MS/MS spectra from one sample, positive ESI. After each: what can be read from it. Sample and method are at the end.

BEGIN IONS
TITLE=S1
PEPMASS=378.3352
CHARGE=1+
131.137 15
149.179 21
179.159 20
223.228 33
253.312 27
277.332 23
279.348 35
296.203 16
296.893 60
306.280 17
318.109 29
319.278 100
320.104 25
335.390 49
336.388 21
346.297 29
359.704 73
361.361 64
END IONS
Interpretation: Ion formula probably C22H45NNaO2+. This ion alone may not settle the call. Much of the strong signal is not assigned to this ion. Retention time: 29.6 min.

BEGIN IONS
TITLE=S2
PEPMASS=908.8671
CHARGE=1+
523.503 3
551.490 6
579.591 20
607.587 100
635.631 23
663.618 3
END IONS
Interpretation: Composition C57H114NO6+; not identified further. This scan alone may not settle the call. Retention time: 29.6 min.

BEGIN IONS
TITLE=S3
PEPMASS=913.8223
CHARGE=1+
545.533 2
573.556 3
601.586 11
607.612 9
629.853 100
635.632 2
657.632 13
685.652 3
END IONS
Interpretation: Composition C57H110NaO6+; not identified further. This scan alone may not settle the call. Much of the strong signal is not assigned to this ion. Retention time: 29.6 min.

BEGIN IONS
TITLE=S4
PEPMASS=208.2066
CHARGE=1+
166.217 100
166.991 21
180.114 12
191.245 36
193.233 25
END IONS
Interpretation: Ion formula probably C14H26N+. Much of the strong signal is not assigned to this ion. Retention time: 29.6 min.

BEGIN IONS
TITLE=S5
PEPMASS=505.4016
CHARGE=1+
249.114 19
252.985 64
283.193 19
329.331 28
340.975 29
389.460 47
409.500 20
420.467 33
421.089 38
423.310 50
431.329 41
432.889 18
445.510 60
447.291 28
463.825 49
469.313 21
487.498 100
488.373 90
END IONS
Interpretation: Ion formula probably C30H53N2O4+. This scan alone may not settle the call. Much of the strong signal is not assigned to this ion. Retention time: 29.7 min.

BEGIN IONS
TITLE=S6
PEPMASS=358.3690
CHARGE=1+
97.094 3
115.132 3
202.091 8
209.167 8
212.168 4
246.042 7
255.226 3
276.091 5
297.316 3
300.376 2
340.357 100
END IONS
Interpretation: Ion formula probably C22H48NO2+. Retention time: 29.7 min.

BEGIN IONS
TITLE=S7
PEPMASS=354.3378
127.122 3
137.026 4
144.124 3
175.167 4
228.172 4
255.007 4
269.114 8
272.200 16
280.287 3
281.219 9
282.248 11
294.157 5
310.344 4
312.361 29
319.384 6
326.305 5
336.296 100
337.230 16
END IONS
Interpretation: Ion formula probably C22H44NO2+. Much of the strong signal is not assigned to this ion. Retention time: 29.7 min.

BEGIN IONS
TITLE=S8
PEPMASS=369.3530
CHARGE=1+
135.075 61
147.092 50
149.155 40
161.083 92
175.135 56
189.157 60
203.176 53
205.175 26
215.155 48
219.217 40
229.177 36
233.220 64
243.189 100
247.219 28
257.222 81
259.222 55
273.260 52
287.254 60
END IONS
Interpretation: Composition C27H45+; not identified further. This scan alone may not settle the call. Much of the strong signal is not assigned to this ion. Retention time: 29.7 min.

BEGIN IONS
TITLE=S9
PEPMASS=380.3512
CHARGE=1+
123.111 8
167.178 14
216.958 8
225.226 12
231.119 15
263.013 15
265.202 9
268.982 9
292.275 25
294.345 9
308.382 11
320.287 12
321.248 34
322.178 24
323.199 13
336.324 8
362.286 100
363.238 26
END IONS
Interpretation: Ion formula probably C22H47NNaO2+. This ion alone may not settle the call. Much of the strong signal is not assigned to this ion. Retention time: 29.8 min.

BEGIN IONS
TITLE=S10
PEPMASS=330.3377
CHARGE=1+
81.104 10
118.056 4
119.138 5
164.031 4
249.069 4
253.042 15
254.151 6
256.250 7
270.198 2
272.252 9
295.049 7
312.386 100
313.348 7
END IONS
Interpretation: Ion formula probably C20H44NO2+. Much of the strong signal is not assigned to this ion. Retention time: 29.8 min.

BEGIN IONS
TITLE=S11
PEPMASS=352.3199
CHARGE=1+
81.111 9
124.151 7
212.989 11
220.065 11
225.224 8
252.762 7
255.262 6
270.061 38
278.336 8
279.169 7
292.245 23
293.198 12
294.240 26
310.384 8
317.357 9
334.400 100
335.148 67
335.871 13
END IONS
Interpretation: Composition C20H43NNaO2+; not identified further. This ion alone may not settle the call. Much of the strong signal is not assigned to this ion. Retention time: 29.8 min.

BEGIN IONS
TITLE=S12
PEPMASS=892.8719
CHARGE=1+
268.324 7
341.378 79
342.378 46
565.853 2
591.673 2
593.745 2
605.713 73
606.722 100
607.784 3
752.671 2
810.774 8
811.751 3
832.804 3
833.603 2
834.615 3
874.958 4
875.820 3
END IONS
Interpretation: Ion formula probably C57H114NO5+. Retention time: 29.9 min.

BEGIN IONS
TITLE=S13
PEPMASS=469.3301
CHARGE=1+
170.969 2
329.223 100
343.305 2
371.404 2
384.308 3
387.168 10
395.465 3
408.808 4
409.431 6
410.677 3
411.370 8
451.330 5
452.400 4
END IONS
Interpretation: Ion formula probably C28H46NaO4+. This scan alone may not settle the call. Much of the strong signal is not assigned to this ion. Retention time: 29.9 min.

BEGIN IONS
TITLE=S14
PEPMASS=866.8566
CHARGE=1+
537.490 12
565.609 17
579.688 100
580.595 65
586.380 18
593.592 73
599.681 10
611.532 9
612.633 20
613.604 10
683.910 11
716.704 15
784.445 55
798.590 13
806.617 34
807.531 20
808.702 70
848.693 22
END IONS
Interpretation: Ion formula probably C55H112NO5+. This scan alone may not settle the call. Retention time: 29.9 min.

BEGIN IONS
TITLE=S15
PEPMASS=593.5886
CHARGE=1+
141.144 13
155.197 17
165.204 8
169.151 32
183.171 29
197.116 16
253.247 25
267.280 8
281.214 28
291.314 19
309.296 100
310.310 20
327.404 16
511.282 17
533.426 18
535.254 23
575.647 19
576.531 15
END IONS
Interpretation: Ion formula probably C39H77O3+. This scan alone may not settle the call. Much of the strong signal is not assigned to this ion. Retention time: 30.0 min.

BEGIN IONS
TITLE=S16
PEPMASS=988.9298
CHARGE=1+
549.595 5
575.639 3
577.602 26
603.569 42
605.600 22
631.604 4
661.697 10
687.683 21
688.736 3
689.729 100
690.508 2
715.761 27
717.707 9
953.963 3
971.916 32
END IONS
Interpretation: Ion formula probably C63H122NO6+. Retention time: 30.0 min.

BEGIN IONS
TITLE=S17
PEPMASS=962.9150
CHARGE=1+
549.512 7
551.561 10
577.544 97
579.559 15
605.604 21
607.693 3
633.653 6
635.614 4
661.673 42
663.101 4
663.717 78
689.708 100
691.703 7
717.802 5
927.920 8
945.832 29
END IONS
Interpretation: Ion formula probably C61H120NO6+. Retention time: 30.0 min.

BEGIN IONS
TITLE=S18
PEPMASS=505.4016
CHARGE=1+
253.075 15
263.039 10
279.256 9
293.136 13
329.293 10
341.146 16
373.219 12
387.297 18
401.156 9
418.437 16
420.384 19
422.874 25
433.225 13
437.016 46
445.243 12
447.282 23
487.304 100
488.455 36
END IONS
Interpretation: Ion formula probably C30H53N2O4+. This scan alone may not settle the call. Much of the strong signal is not assigned to this ion. Retention time: 30.1 min.

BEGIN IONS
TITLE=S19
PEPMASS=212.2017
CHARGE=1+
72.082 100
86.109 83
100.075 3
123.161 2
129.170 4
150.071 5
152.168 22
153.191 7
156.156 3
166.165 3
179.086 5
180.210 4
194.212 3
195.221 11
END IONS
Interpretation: Ion formula probably C13H26NO+. This scan alone may not settle the call. Retention time: 30.2 min.

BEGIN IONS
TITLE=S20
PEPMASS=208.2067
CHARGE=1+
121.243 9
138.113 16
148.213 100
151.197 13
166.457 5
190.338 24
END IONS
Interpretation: Composition C14H26N+; not identified further. This scan alone may not settle the call. Much of the strong signal is not assigned to this ion. Retention time: 30.3 min.

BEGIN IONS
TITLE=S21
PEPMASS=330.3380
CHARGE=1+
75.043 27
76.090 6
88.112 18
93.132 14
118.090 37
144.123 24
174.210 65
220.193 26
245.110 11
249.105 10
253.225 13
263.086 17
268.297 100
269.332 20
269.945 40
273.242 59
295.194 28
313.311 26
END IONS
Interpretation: Ion formula probably C20H44NO2+. Much of the strong signal is not assigned to this ion. Retention time: 30.3 min.

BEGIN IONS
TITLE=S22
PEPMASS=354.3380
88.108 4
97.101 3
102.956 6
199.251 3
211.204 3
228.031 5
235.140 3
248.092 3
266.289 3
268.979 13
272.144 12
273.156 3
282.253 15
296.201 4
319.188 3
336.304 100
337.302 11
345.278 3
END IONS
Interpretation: Ion formula probably C22H44NO2+. Retention time: 30.3 min.

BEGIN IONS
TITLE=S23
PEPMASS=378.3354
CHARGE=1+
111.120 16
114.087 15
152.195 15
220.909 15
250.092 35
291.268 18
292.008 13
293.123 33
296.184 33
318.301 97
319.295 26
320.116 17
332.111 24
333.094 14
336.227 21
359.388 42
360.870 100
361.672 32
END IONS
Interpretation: Composition C22H45NNaO2+; not identified further. This ion alone may not settle the call. Much of the strong signal is not assigned to this ion. Retention time: 30.4 min.

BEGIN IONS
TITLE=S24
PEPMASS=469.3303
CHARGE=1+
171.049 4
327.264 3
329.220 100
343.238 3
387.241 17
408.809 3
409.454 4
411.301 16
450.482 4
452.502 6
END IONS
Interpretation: Ion formula probably C28H46NaO4+. This scan alone may not settle the call. Much of the strong signal is not assigned to this ion. Retention time: 30.4 min.

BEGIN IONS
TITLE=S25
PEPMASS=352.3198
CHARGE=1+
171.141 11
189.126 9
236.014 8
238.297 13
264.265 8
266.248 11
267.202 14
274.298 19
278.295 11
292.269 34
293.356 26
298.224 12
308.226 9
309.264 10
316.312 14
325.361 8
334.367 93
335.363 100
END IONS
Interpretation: Ion formula probably C20H43NNaO2+. This ion alone may not settle the call. Much of the strong signal is not assigned to this ion. Retention time: 30.4 min.

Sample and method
Organism: Homo sapiens
Instrument: LTQ Orbitrap Velos
Time: 48 h
Treatment: viral protein NSP5 C145A mutant plasmid
Material: cells
Strain: HEK293T
Dataset: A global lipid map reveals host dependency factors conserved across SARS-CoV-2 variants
